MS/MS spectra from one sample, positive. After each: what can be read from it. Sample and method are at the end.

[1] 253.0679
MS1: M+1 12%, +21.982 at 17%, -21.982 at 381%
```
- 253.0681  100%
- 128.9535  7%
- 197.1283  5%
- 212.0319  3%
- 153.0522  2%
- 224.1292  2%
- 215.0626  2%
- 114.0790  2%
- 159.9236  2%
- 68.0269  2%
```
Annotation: Ion formula C10H14NaO6+; adduct and structure open. This ion alone may not settle the call. Eluted at 2.1 min. Energy setting: 35.

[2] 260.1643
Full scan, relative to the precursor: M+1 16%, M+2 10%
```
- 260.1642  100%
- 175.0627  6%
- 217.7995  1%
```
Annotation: [M+H]+ of C16H21NO2; best candidate, uncertain: 2-heptyl-3-hydroxy-4(1H)-Quinolone, CCCCCCCc1nc2ccccc2c(O)c1O. Class: Quinolines and derivatives. This scan alone may not settle the call. Eluted at 2.0 min. Energy setting: 35.
Ranked candidates for C16H21NO2 [M+H]+: 62% 2-heptyl-3-hydroxy-4(1H)-Quinolone, CCCCCCCc1nc2ccccc2c(O)c1O; 38% other
Peaks: 175.0627: C10H9NO2+•; 260.1642: precursor

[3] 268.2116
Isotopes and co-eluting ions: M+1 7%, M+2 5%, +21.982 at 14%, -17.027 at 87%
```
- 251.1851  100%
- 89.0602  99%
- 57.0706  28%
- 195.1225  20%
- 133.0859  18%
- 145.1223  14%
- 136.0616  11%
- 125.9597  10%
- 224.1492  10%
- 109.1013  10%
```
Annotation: Ion formula C12H30NO5+; adduct and structure open. Class: Organooxygen compounds. Eluted at 1.8 min. Energy setting: 35.
Peaks: 57.0706: C4H9+; 89.0602: C4H9O2+; 109.1013: C8H13+; 133.0859: C6H13O3+; 145.1223: C8H17O2+; 195.1225: C8H19O5+ (loss of C4H11N); 224.1492: C9H22NO5+ (loss of C3H8)

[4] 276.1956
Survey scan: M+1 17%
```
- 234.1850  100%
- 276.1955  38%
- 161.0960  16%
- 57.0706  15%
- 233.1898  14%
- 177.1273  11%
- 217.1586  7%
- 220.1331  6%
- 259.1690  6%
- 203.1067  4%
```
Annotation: Ion formula C17H26NO2+; adduct and structure open. Eluted at 0.8 min. Energy setting: 35.

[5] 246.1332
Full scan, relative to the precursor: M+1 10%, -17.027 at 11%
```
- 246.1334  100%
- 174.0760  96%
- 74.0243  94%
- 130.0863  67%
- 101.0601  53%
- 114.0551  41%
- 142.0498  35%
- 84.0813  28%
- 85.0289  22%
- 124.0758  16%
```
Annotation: Likely formula C11H19NO5 ([M+H]+, ion C11H20NO5+). Class: Carboxylic acids and derivatives. Eluted at 1.7 min. Energy setting: 35.
Peaks: 74.0243: C2H4NO2+; 84.0813: C5H10N+; 85.0289: C4H5O2+; 101.0601: C5H9O2+; 114.0551: C5H8NO2+; 124.0758: C7H10NO+; 130.0863: C6H12NO2+; 142.0498: C6H8NO3+; 174.0760: C7H12NO4+ (loss of C4H8O); 246.1334: precursor

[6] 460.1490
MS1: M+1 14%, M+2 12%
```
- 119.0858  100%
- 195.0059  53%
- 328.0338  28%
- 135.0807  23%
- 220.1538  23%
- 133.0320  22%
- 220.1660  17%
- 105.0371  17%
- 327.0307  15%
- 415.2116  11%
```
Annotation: Fragments with one fitting formula: 135.0807 C9H11O+, 119.0858 C9H11+. Eluted at 1.5 min. Energy setting: 35.

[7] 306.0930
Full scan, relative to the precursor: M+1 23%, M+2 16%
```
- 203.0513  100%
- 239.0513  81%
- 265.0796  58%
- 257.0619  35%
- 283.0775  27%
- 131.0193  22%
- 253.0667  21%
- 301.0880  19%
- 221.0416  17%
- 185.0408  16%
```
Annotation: Formula candidates: C10H16N3O8+ (54% of fragment height). Top candidate: [M+H]+ of C10H15N3O8. If C10H16N3O8+: fragment formulas: 253.0667 C7H13N2O8+, 239.0513 C6H11N2O8+, 221.0416 C6H9N2O7+, 203.0513 C3H11N2O8+, 185.0408 C3H9N2O7+. Eluted at 2.9 min. Energy setting: 35.

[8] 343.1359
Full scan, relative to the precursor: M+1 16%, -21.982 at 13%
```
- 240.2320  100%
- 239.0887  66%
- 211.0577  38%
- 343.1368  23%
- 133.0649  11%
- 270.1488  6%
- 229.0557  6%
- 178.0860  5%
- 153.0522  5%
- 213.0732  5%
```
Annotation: Ion formula C14H24NaO8+; adduct and structure open. This ion alone may not settle the call. Eluted at 2.5 min. Energy setting: 35.

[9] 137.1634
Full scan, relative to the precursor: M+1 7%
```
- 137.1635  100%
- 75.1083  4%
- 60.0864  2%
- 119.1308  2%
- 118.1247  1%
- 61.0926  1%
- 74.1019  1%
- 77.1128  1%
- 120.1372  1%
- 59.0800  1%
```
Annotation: Precursor loses NH3 to 120.1372. Eluted at 1.9 min. Energy setting: 35.

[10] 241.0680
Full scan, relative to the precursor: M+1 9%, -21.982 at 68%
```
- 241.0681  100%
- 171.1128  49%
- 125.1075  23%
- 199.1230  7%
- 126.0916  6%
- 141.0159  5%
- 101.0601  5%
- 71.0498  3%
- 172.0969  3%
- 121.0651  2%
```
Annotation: Ion formula C9H14NaO6+; adduct and structure open. This ion alone may not settle the call. Eluted at 1.9 min. Energy setting: 35.

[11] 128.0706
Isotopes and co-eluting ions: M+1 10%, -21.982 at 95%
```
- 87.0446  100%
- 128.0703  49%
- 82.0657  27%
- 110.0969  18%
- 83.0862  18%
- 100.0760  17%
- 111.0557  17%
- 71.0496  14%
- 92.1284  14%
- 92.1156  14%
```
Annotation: Tentative composition C6H10NO2+. Eluted at 2.4 min. Energy setting: 35.
Peaks: 71.0496: C4H7O+ (loss of C2H3NO); 82.0657: C5H8N+ (loss of CH2O2); 87.0446: C4H7O2+ (loss of C2H3N); 100.0760: C5H10NO+ (loss of CO); 128.0703: precursor

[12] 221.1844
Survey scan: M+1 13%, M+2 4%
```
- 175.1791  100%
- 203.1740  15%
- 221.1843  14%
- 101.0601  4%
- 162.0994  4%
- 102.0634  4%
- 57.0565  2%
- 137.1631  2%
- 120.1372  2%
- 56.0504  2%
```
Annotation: Precursor loses H2O to 203.1740, CH2O2 to 175.1791. Eluted at 1.6 min. Energy setting: 35.

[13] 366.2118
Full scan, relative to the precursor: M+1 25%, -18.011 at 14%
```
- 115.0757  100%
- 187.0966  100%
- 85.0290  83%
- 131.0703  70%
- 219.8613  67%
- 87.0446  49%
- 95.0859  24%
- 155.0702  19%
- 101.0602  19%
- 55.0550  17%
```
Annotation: Formula candidates: C16H32NO8+ (53% of fragment height). Top candidate: [M+NH4]+ of C16H28O8. If C16H32NO8+: peaks explained: 187.0966 C9H15O4+, 155.0702 C8H11O3+, 131.0703 C6H11O3+, 115.0757 C6H11O2+, 101.0602 C5H9O2+, 95.0859 C7H11+, 87.0446 C4H7O2+, 85.0290 C4H5O2+, 55.0550 C4H7+. Eluted at 1.4 min. Energy setting: 35.

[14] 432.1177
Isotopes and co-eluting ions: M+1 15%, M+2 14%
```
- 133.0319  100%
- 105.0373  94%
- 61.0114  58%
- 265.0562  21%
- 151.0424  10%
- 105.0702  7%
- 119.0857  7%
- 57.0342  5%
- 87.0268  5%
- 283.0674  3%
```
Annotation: Fragments with one fitting formula: 119.0857 C9H11+, 105.0702 C8H9+. Eluted at 1.5 min. Energy setting: 35.

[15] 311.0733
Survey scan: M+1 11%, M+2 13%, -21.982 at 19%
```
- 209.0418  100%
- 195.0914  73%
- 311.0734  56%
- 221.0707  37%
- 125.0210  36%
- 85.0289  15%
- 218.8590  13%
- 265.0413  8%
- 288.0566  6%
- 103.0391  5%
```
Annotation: Tentative composition C12H16NaO8+. Eluted at 2.0 min. Energy setting: 35.
Peaks: 85.0289: C4H5O2+; 103.0391: C4H7O3+; 125.0210: C4H6NaO3+; 209.0418: C8H10NaO5+; 311.0734: precursor

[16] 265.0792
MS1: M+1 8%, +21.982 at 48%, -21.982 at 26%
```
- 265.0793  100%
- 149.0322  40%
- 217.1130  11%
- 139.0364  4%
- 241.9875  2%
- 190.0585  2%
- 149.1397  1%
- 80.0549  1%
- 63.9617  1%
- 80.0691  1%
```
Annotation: [M+Na]+ of C10H14N2O5; best candidate, uncertain: Thymidine, Cc1cn(C2CC(O)C(CO)O2)c(=O)[nH]c1=O. This scan alone may not settle the call. Eluted at 2.9 min. Energy setting: 35.
Ranked candidates for C10H14N2O5 [M+Na]+: 53% Thymidine, Cc1cn(C2CC(O)C(CO)O2)c(=O)[nH]c1=O; 47% other
Peaks: 139.0364: C5H8NaO3+; 149.0322: C5H6N2NaO2+; 265.0793: precursor

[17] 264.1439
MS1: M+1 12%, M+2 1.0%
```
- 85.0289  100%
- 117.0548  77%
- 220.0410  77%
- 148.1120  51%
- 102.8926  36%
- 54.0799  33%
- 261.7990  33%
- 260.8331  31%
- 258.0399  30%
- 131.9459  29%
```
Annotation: Tentative composition C11H22NO6+. Some main peaks are unassigned, so the spectrum may be mixed. Eluted at 2.3 min. Energy setting: 35.

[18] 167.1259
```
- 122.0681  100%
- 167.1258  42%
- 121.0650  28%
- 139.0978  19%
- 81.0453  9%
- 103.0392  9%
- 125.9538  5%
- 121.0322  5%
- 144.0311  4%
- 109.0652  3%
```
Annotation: Ion formula C10H16NO+; adduct and structure open. What was isolated is the M+1 isotope of that ion. The spectrum may be mixed. Eluted at 2.8 min. Energy setting: 35.

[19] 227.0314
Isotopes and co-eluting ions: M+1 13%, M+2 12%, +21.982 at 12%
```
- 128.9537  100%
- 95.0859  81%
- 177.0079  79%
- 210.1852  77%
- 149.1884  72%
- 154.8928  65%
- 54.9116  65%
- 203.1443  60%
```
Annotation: Tentative composition C8H12KO5+. This ion alone may not settle the call. Eluted at 2.7 min. Energy setting: 35.

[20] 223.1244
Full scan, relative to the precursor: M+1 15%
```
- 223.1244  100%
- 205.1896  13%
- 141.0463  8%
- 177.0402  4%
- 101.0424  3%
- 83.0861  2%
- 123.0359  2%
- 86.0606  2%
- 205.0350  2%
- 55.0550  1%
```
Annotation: Fragments with one fitting formula: 86.0606 C4H8NO+, 83.0861 C6H11+. Eluted at 1.9 min. Energy setting: 35.

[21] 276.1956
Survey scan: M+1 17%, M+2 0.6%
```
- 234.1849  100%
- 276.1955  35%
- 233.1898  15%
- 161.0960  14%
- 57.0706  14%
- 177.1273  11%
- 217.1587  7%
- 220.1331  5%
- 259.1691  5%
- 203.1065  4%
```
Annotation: Ion formula C17H26NO2+; adduct and structure open. Eluted at 1.4 min. Energy setting: 35.

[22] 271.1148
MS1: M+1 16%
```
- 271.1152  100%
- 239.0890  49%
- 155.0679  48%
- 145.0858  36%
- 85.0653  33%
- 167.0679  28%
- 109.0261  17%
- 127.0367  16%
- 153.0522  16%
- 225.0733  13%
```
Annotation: Likely formula C11H20O6 ([M+Na]+, ion C11H20NaO6+). Eluted at 1.6 min. Energy setting: 35.
Peaks: 85.0653: C5H9O+; 109.0261: C4H6NaO2+; 127.0367: C4H8NaO3+; 145.0858: C7H13O3+; 153.0522: C6H10NaO3+; 155.0679: C6H12NaO3+; 167.0679: C7H12NaO3+; 225.0733: C9H14NaO5+ (loss of C2H6O); 239.0890: C10H16NaO5+ (loss of CH4O); 271.1152: precursor

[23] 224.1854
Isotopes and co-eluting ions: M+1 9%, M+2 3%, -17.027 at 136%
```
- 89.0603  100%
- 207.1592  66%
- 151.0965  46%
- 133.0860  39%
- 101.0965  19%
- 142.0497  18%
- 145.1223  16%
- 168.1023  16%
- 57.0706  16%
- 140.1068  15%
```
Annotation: [M+NH4]+ of C10H22O4, probably Triethylene glycol monobutyl ether, CCCCOCCOCCOCCO. Class: Organooxygen compounds. Eluted at 1.7 min. Energy setting: 35.
Ranked candidates for C10H22O4 [M+NH4]+: 86% Triethylene glycol monobutyl ether, CCCCOCCOCCOCCO; 14% other
Peaks: 57.0706: C4H9+ (piece *CCCC); 89.0603: C4H9O2+ (piece *CCOCCO); 101.0965: C6H13O+ (piece *CCOCCCC); 145.1223: C8H17O2+ (piece *CCOCCOCCCC); 151.0965: C6H15O4+ (piece *OCCOCCOCCO); 207.1592: C10H23O4+ (loss of NH3)

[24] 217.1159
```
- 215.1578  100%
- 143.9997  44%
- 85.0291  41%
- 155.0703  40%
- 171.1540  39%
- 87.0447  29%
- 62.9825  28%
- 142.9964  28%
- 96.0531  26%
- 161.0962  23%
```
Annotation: Unassigned. The spectrum may be mixed. Eluted at 2.7 min. Energy setting: 35.

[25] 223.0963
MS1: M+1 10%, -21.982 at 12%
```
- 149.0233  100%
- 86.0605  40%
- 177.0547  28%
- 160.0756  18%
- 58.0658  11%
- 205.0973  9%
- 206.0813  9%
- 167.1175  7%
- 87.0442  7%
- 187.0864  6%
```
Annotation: Tentatively Diethyl phthalate, CCOC(=O)c1ccccc1C(=O)OCC or a related isomer (C12H14O4, [M+H]+). Class: Benzene and substituted derivatives. Eluted at 1.4 min. Energy setting: 35.
Ranked candidates for C12H14O4 [M+H]+: 33% Diethyl phthalate, CCOC(=O)c1ccccc1C(=O)OCC; 67% other
Peaks: 87.0442: C4H7O2+; 149.0233: C8H5O3+ (loss of C4H10O); 177.0547: C10H9O3+ (loss of C2H6O)

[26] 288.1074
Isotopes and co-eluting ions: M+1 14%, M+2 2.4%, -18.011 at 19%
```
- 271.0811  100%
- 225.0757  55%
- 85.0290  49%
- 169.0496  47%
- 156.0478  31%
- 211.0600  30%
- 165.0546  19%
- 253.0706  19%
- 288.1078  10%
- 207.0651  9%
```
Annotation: Likely formula C12H14O7 ([M+NH4]+, ion C12H18NO7+). Eluted at 2.4 min. Energy setting: 35.
Peaks: 85.0290: C4H5O2+; 165.0546: C9H9O3+; 169.0496: C8H9O4+; 207.0651: C11H11O4+ (loss of CH7NO3); 211.0600: C10H11O5+ (loss of C2H7NO2); 225.0757: C11H13O5+ (loss of CH5NO2); 253.0706: C12H13O6+ (loss of H2O + NH3); 271.0811: C12H15O7+ (loss of NH3); 288.1078: precursor

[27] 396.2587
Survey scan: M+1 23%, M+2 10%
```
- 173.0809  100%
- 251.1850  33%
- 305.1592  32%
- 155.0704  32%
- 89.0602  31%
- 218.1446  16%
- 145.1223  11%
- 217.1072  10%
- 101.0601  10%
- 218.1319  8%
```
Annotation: Tentatively CCCCOCCOCCOCCOCCOC(=O)CCCCC(=O)O or a related isomer (C18H34O8, [M+NH4]+). Eluted at 1.4 min. Energy setting: 35.
Ranked candidates for C18H34O8 [M+NH4]+: 37% CCCCOCCOCCOCCOCCOC(=O)CCCCC(=O)O; 63% other
Peaks: 89.0602: C4H9O2+; 101.0601: C5H9O2+; 145.1223: C8H17O2+; 155.0704: C8H11O3+; 173.0809: C8H13O4+; 217.1072: C10H17O5+

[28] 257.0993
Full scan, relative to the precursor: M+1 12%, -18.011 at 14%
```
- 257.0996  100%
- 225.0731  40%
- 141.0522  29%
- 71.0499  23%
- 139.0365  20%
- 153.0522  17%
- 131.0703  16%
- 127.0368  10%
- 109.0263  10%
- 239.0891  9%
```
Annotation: Precursor loses H2O to 239.0891, CH4O to 225.0731. Fragments with one fitting formula: 131.0703 C6H11O3+, 71.0499 C4H7O+. Eluted at 1.8 min. Energy setting: 35.

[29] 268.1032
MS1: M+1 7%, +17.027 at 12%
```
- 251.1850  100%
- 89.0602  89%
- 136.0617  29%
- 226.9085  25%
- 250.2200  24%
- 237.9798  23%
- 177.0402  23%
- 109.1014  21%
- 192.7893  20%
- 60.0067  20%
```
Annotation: Precursor loses C3H9NO2 to 177.0402, C5H8O4 to 136.0617. Fragments with one fitting formula: 136.0617 C5H6N5+, 89.0602 C4H9O2+. Possible markers: 136.0617 (protonated adenine), 89.0602 (polyethylene glycol unit). Eluted at 2.0 min. Energy setting: 35.

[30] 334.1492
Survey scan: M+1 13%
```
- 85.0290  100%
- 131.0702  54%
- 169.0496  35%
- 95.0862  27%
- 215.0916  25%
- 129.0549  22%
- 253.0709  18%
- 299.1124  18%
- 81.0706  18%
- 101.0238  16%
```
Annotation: Tentative composition C14H24NO8+. Eluted at 1.8 min. Energy setting: 35.
Peaks: 81.0706: C6H9+; 85.0290: C4H5O2+; 95.0862: C7H11+; 101.0238: C4H5O3+; 129.0549: C6H9O3+; 131.0702: C6H11O3+; 169.0496: C8H9O4+; 215.0916: C10H15O5+; 253.0709: C12H13O6+ (loss of C2H11NO2)

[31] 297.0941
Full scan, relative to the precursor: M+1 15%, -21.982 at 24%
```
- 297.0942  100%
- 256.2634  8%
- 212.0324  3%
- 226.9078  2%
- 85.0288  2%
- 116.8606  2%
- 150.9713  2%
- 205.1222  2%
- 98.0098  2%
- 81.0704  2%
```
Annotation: Fragments with one fitting formula: 85.0288 C4H5O2+, 81.0704 C6H9+. Eluted at 2.0 min. Energy setting: 35.

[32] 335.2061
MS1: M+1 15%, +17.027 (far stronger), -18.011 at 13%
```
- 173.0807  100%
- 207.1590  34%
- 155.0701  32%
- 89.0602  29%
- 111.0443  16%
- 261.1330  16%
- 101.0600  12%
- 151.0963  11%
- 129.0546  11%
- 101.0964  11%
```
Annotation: Tentatively 6-[2-[2-(2-butoxyethoxy)ethoxy]ethoxy]-6-oxohexanoic acid, CCCCOCCOCCOCCOC(=O)CCCCC(=O)O or a related isomer (C16H30O7, [M+H]+). Eluted at 1.4 min. Energy setting: 35.
Ranked candidates for C16H30O7 [M+H]+: 42% 6-[2-[2-(2-butoxyethoxy)ethoxy]ethoxy]-6-oxohexanoic acid, CCCCOCCOCCOCCOC(=O)CCCCC(=O)O; 58% other
Peaks: 89.0602: C4H9O2+; 101.0600: C5H9O2+; 101.0964: C6H13O+; 111.0443: C6H7O2+; 129.0546: C6H9O3+; 151.0963: C6H15O4+; 155.0701: C8H11O3+; 173.0807: C8H13O4+; 207.1590: C10H23O4+

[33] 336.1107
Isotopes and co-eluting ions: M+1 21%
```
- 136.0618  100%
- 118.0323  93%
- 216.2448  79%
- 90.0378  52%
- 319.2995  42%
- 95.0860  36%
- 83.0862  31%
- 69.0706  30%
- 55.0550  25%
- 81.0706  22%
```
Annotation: Fragments with one fitting formula: 136.0618 C5H6N5+, 95.0860 C7H11+, 83.0862 C6H11+, 81.0706 C6H9+, 69.0706 C5H9+. Possible markers: 136.0618 (protonated adenine). Eluted at 2.3 min. Energy setting: 35.

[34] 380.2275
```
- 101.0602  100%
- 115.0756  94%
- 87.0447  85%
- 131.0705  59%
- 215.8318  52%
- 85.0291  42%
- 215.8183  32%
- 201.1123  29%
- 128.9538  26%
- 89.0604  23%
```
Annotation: Likely formula C17H30O8 ([M+NH4]+, ion C17H34NO8+). The spectrum may be mixed. Eluted at 1.4 min. Energy setting: 35.
Peaks: 85.0291: C4H5O2+; 87.0447: C4H7O2+; 89.0604: C4H9O2+; 101.0602: C5H9O2+; 115.0756: C6H11O2+; 131.0705: C6H11O3+; 201.1123: C10H17O4+

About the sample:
Instrument: Q Exactive
Study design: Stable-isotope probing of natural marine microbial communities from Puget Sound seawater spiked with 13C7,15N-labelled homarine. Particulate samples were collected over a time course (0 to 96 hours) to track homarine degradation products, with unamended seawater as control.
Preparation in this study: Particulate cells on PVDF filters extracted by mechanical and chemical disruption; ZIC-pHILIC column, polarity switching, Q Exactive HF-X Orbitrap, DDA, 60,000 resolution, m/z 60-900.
Run details: method: HILIC positive mode DDA; run type: standard; material: standard mix of compounds in water; chromatography: HILIC; SeQuant ZIC- pHILIC (150 x 2.1mm,5um)
Study: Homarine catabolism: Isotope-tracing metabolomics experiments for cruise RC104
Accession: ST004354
